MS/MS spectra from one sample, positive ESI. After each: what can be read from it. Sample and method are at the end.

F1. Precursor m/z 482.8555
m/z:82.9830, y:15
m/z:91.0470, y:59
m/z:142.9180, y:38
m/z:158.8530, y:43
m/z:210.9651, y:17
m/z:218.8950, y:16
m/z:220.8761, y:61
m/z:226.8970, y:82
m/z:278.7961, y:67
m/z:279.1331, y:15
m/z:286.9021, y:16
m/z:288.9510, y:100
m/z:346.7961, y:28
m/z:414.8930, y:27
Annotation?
Likely inorganic or metal-containing ion. Estimated probability 0.65. Observed at 6.1 min.

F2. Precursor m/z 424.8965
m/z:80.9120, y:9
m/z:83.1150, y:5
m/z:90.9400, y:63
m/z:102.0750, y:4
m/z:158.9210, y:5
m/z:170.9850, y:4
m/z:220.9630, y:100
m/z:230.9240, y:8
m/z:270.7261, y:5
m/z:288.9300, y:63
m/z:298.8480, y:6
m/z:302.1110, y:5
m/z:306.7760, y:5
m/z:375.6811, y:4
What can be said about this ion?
Likely inorganic or metal-containing ion. Estimated probability 0.65. Observed at 6.2 min.

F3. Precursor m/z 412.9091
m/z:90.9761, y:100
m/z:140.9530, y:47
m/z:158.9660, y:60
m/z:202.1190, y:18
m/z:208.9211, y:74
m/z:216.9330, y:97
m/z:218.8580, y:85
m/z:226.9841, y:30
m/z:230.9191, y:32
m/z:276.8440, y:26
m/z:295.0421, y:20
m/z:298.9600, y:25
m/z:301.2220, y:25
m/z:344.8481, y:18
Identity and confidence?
Likely inorganic or metal-containing ion. Estimated probability 0.65. Observed at 6.2 min.

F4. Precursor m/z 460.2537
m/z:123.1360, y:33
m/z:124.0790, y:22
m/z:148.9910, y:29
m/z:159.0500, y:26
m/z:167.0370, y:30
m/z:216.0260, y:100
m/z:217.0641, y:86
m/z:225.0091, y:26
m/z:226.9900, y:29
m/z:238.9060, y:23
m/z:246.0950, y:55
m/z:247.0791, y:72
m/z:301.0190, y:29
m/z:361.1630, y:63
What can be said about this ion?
Tentative composition C22H38NO9+. This scan alone may not settle the call. Observed at 6.2 min.

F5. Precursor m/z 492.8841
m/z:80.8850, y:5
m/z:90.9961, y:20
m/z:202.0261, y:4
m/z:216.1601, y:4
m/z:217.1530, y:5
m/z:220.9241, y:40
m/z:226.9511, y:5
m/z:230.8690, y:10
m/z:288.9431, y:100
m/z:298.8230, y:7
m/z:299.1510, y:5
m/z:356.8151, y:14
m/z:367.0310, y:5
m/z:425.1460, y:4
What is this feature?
Likely inorganic or metal-containing ion. Estimated probability 0.65. Observed at 6.1 min.

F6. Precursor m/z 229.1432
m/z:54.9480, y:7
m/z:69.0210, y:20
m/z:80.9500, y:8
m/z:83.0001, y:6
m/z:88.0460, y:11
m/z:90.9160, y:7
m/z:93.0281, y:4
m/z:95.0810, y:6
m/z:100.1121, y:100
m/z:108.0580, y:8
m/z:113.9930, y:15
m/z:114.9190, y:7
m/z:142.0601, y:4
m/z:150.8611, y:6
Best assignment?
Tentative composition C12H21O4+. This ion alone may not settle the call. Some main peaks are unassigned, so the spectrum may be mixed. Observed at 6.1 min.

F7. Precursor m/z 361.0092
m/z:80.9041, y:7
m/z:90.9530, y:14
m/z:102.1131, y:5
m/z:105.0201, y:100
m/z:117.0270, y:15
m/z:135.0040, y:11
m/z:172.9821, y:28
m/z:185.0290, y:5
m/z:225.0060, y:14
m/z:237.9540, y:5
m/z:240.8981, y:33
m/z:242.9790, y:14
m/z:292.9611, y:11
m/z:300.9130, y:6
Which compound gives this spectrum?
Likely inorganic or metal-containing ion. This scan alone may not settle the call. Estimated probability 0.78. Observed at 6.1 min.

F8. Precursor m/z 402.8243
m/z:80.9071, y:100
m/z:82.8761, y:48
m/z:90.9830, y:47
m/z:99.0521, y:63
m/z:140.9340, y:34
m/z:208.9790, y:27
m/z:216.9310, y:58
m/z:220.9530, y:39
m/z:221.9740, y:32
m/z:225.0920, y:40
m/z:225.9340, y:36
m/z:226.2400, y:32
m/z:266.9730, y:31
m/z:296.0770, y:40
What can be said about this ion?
Likely inorganic or metal-containing ion. Estimated probability 0.65. Observed at 6.1 min.

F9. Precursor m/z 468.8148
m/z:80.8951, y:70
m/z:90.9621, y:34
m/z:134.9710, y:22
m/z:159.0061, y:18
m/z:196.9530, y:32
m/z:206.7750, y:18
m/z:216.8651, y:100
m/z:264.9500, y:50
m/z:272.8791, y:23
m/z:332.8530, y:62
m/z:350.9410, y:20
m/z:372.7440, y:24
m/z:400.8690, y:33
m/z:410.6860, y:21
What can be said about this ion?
Likely inorganic or metal-containing ion. Estimated probability 0.65. Observed at 6.1 min.

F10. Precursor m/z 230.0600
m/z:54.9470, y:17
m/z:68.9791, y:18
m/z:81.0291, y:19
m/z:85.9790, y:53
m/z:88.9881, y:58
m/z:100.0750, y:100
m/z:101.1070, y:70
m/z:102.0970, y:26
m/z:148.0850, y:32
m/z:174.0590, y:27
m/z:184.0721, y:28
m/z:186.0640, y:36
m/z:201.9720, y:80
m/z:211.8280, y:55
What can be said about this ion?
Formula: undetermined. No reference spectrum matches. Observed at 6.1 min.

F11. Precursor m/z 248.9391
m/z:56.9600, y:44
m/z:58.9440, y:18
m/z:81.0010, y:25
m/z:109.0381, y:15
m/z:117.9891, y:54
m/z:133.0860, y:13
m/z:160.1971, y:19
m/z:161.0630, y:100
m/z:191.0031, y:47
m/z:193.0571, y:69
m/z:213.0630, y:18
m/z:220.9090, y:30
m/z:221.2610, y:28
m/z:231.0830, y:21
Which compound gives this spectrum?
Formula: undetermined. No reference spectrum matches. Observed at 6.2 min.

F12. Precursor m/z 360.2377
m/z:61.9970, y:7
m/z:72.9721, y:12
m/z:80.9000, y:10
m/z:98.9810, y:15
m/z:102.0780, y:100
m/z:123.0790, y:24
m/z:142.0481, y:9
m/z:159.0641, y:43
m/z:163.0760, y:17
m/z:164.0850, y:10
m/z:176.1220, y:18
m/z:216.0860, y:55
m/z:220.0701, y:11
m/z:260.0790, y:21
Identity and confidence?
Tentative composition C18H34NO6+. This scan alone may not settle the call. Observed at 6.2 min.

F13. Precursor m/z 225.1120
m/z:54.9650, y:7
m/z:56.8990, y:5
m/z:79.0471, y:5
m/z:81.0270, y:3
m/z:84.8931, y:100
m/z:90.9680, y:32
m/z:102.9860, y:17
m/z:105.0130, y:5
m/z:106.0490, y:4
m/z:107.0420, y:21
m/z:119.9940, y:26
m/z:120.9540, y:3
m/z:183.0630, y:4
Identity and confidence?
Ion formula C12H17O4+; adduct and structure open. This scan alone may not settle the call. Some main peaks are unassigned, so the spectrum may be mixed. Observed at 6.1 min.

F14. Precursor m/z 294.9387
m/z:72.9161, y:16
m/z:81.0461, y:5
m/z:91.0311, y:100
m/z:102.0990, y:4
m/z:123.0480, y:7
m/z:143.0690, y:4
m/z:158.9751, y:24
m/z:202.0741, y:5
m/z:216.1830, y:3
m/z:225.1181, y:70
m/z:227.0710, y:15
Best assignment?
Likely salt cluster ion: C4O4F6Na3+. This scan alone may not settle the call. Estimated probability 0.87. Observed at 6.1 min.

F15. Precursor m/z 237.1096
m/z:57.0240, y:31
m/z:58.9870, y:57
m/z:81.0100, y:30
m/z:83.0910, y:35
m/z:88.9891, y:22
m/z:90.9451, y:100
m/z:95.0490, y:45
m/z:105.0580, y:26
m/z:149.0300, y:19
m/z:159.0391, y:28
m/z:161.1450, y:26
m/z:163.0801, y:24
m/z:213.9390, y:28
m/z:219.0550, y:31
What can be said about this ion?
Formula: undetermined. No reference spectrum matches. Observed at 6.1 min.

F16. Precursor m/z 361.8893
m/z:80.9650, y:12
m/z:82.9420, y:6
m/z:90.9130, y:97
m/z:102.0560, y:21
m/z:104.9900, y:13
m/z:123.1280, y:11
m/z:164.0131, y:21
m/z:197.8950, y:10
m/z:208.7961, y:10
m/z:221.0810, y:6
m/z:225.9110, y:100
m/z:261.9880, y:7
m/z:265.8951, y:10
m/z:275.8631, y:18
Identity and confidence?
Likely inorganic or metal-containing ion. This scan alone may not settle the call. Estimated probability 0.78. Observed at 6.1 min.

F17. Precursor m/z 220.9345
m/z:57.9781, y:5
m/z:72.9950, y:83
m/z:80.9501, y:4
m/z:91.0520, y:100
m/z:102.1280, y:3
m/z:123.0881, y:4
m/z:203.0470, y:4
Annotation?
Likely siloxane background ion. This scan alone may not settle the call. Estimated probability 0.93. Observed at 6.1 min.

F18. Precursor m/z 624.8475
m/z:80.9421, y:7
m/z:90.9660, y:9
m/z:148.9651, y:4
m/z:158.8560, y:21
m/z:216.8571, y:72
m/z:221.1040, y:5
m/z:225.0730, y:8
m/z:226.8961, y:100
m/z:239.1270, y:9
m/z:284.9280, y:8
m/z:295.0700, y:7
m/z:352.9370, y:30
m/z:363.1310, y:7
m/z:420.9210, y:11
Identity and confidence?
Likely inorganic or metal-containing ion. Estimated probability 0.65. Observed at 6.3 min.

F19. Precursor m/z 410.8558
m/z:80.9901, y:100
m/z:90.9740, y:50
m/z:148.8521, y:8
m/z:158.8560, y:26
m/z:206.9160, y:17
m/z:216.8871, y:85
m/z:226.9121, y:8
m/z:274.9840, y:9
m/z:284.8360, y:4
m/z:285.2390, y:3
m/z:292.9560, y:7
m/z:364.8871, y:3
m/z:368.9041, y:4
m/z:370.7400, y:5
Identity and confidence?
Likely inorganic or metal-containing ion. Estimated probability 0.65. Observed at 6.2 min.

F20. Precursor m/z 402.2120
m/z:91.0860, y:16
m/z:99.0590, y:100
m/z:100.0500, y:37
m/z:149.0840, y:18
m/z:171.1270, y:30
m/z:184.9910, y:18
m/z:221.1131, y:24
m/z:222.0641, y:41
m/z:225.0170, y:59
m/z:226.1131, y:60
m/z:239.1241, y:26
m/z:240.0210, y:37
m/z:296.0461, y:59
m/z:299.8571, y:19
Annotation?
Likely siloxane background ion. This scan alone may not settle the call. Estimated probability 0.93. Observed at 6.1 min.

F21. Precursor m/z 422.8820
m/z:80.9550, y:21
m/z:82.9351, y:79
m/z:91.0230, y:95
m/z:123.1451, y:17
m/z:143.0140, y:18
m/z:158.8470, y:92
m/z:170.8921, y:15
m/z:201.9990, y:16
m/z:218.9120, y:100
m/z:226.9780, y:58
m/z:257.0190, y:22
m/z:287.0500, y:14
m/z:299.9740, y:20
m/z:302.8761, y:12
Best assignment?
Likely inorganic or metal-containing ion. Estimated probability 0.65. Observed at 6.1 min.

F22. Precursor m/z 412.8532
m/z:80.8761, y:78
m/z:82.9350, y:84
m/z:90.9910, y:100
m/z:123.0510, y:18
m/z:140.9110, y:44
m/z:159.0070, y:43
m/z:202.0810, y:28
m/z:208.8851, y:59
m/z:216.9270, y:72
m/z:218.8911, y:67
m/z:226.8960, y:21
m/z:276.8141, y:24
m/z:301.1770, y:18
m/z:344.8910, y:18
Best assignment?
Likely inorganic or metal-containing ion. Estimated probability 0.65. Observed at 6.1 min.

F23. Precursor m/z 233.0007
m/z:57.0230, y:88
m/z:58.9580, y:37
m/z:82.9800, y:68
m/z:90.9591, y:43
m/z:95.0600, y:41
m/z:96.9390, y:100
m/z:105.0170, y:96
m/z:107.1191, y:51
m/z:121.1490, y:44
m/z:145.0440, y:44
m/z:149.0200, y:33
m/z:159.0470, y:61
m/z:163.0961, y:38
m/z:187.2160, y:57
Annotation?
Formula: undetermined. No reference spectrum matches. Observed at 6.1 min.

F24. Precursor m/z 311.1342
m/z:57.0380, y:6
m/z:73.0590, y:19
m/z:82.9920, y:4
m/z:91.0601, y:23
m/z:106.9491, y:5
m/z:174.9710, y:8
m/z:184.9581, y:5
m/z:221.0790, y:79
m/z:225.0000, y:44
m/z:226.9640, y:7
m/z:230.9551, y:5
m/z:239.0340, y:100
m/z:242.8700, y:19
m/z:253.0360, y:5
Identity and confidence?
Likely siloxane background ion. This scan alone may not settle the call. Estimated probability 0.93. Observed at 6.2 min.

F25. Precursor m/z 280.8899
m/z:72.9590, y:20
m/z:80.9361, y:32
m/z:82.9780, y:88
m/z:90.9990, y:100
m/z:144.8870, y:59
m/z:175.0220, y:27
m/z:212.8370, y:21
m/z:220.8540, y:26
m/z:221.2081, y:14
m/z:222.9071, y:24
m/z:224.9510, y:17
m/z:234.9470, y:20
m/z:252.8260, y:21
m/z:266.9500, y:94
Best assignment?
Likely inorganic or metal-containing ion. Estimated probability 0.65. Observed at 6.2 min.

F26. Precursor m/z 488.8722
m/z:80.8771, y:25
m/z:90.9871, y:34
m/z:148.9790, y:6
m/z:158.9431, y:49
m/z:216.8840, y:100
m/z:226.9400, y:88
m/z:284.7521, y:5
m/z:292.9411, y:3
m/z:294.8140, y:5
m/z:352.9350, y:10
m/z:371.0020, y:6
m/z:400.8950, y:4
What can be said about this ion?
Likely inorganic or metal-containing ion. Estimated probability 0.65. Observed at 6.1 min.

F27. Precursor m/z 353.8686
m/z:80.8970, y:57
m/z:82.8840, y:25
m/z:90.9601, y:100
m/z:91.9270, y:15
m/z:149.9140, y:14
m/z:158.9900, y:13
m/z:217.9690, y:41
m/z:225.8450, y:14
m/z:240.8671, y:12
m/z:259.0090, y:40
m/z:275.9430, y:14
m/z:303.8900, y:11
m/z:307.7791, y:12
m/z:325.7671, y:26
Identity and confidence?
Likely inorganic or metal-containing ion. Estimated probability 0.65. Observed at 6.2 min.

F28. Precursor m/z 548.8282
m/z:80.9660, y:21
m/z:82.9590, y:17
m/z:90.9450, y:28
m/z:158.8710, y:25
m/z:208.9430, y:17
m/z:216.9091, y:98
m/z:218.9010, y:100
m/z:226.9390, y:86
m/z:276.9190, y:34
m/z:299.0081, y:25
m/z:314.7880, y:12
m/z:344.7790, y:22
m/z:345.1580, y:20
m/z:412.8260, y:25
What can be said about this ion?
Likely inorganic or metal-containing ion. Estimated probability 0.65. Observed at 6.1 min.

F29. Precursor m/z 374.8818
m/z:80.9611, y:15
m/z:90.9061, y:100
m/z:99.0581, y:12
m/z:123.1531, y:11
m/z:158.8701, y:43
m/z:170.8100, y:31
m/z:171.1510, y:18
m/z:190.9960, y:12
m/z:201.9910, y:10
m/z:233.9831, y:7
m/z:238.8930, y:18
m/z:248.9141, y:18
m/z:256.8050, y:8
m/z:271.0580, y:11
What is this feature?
Likely inorganic or metal-containing ion. Estimated probability 0.65. Observed at 6.2 min.

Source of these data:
Organism or sample type: Homo sapiens
Acquired on: Orbitrap Eclipse
Study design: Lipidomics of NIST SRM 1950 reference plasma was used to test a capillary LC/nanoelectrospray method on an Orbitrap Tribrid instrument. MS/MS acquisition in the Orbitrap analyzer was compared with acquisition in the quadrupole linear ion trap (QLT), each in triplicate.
Method: MS/MS in quadrupole linear ion trap
Material: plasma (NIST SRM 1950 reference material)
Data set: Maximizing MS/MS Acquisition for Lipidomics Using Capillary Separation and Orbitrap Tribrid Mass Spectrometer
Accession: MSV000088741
